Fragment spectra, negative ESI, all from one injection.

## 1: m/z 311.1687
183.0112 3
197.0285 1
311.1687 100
Likely C11-LAS, CCCCCCC(CCCC)c1ccc(S(=O)(=O)O)cc1 or a close isomer (C17H28O3S, [M-H]-). (p = 0.79). Observed at 37 s. Collision energy 30.
Peak formulas, by exact mass: 183.0112 C8H7O3S- | 197.0285 C9H9O3S- | 311.1687 C17H27O3S- precursor
Chance of each structure for C17H28O3S [M-H]-: 4-undecan-3-ylbenzenesulfonic acid, CCCCCCCCC(CC)c1ccc(S(=O)(=O)O)cc1, p=0.10 | C11-LAS, CCCCCCC(CCCC)c1ccc(S(=O)(=O)O)cc1, p=0.07 | 4-undecan-4-ylbenzenesulfonic acid, CCCCCCCC(CCC)c1ccc(S(=O)(=O)O)cc1 (in silico), p=0.04 | not listed, p=0.79

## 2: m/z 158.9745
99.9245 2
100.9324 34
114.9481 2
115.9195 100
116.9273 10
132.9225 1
Reads as inorganic or metal-containing ion. (p = 0.80). Observed at 38 s. Collision energy 30.

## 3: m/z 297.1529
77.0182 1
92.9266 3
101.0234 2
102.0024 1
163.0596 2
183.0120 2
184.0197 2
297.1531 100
Ion C16H25O3S-, likely [M-H]- of C16H26O3S; structure open. A better scan would help confirm this. (p = 0.93). Observed at 38 s. Collision energy 30.
Peak formulas, by exact mass: 101.0234 C4H5O3- | 163.0596 C10H11S- | 183.0120 C8H7O3S- | 184.0197 C8H8O3S-• | 297.1531 C16H25O3S- precursor
Chance of each structure for C16H26O3S [M-H]-: 4-decan-2-ylbenzenesulfonic acid, CCCCCCCCC(C)c1ccc(S(=O)(=O)O)cc1, p=0.16 | 4-decan-3-ylbenzenesulfonic acid, CCCCCCCC(CC)c1ccc(S(=O)(=O)O)cc1, p=0.06 | C10-LAS, CCCCCCC(CCC)c1ccc(S(=O)(=O)O)cc1, p=0.04 | 4-decan-5-ylbenzenesulfonic acid, CCCCCC(CCCC)c1ccc(S(=O)(=O)O)cc1, p=0.03 | not listed, p=0.71

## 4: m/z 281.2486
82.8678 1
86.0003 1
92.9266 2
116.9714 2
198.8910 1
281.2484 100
Reads as inorganic or metal-containing ion. A better scan would help confirm this. (p = 0.78). Observed at 38 s. Collision energy 30.

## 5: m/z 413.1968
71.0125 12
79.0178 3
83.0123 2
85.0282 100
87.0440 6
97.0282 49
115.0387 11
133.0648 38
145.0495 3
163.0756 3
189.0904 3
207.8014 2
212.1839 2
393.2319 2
Ion formula probably C24H29O6-. This ion alone may not settle the call. Observed at 39 s. Collision energy 30.

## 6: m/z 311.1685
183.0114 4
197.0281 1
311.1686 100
Likely C11-LAS, CCCCCCC(CCCC)c1ccc(S(=O)(=O)O)cc1 or a close isomer (C17H28O3S, [M-H]-). (p = 0.79). Observed at 39 s. Collision energy 30.
Peak formulas, by exact mass: 183.0114 C8H7O3S- | 197.0281 C9H9O3S- | 311.1686 C17H27O3S- precursor
Chance of each structure for C17H28O3S [M-H]-: 4-undecan-3-ylbenzenesulfonic acid, CCCCCCCCC(CC)c1ccc(S(=O)(=O)O)cc1, p=0.10 | C11-LAS, CCCCCCC(CCCC)c1ccc(S(=O)(=O)O)cc1, p=0.07 | 4-undecan-4-ylbenzenesulfonic acid, CCCCCCCC(CCC)c1ccc(S(=O)(=O)O)cc1 (in silico), p=0.04 | not listed, p=0.79

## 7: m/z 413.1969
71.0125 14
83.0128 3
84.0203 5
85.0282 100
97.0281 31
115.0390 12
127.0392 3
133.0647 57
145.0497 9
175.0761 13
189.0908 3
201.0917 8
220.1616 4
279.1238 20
Ion formula probably C24H29O6-. This ion alone may not settle the call. Observed at 41 s. Collision energy 30.

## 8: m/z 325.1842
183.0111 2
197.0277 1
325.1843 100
Ion C18H29O3S-, likely [M-H]- of C18H30O3S; structure open. A better scan would help confirm this. (p = 0.90). Observed at 42 s. Collision energy 30.
Peak formulas, by exact mass: 183.0111 C8H7O3S- | 197.0277 C9H9O3S- | 325.1843 C18H29O3S- precursor

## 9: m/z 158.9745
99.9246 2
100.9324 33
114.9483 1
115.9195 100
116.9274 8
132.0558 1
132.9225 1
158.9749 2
Reads as inorganic or metal-containing ion. (p = 0.80). Observed at 44 s. Collision energy 30.

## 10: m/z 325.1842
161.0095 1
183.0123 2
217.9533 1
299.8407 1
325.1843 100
The ion is C18H29O3S-. A better scan would help confirm this. Observed at 45 s. Collision energy 30.

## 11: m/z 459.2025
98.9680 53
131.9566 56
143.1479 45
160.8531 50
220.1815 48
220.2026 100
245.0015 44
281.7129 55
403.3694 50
Ion formula probably C25H31O8-. A better scan would help confirm this. Some main peaks are unassigned, so the spectrum may be mixed. Observed at 46 s. Collision energy 30.

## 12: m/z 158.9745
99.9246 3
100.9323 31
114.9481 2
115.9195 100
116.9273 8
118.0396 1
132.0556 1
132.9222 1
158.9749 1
Reads as inorganic or metal-containing ion. (p = 0.80). Observed at 47 s. Collision energy 30.

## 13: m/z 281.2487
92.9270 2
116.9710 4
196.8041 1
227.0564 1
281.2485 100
Ion formula probably C18H33O2-. Observed at 49 s. Collision energy 30.

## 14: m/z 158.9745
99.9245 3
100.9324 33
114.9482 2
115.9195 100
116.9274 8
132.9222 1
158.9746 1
Reads as inorganic or metal-containing ion. (p = 0.80). Observed at 49 s. Collision energy 30.

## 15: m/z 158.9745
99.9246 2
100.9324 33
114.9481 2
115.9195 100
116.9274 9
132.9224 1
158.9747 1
Reads as inorganic or metal-containing ion. (p = 0.80). Observed at 51 s. Collision energy 30.

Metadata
Sample origin: Homo sapiens
Mass spectrometer: Thermo Q Exactive HF hybrid Orbitrap
Study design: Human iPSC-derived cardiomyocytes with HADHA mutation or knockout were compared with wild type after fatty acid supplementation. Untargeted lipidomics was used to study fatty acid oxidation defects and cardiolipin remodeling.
Method: reversed phase C18, negative mode
Mass range: lowmz
Material: iPSC-derived cardiomyocytes
Time: 12 days
Genotype: HADHA mutant
Treatment: fatty acid supplementation
Dataset: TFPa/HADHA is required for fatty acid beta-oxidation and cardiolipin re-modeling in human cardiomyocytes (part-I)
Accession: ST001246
